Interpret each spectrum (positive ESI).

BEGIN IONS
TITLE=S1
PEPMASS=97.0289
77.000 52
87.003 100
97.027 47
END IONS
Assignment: Best ion formula, uncertain: C5H5O2+. A better scan would help confirm this. Eluted at 248 s.

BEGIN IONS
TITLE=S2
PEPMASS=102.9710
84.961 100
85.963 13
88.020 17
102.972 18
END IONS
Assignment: Reads as inorganic or metal-containing ion. A better scan would help confirm this. (p = 0.78). Eluted at 248 s.

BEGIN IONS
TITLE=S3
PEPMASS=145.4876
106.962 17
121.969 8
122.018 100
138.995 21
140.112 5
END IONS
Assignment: Reads as inorganic or metal-containing ion. A better scan would help confirm this. (p = 0.52). Eluted at 248 s.

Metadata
Sample origin: Homo sapiens
Mass spectrometer: maXis
Study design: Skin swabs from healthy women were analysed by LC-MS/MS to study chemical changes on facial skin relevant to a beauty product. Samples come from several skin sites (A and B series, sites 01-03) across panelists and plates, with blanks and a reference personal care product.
Extract: ethanol-water 1:1
Clinical group: healthy
Method: C18 reverse phase, ESI positive, maXis
Material: facial skin swab
Study: Shiseido skin samples
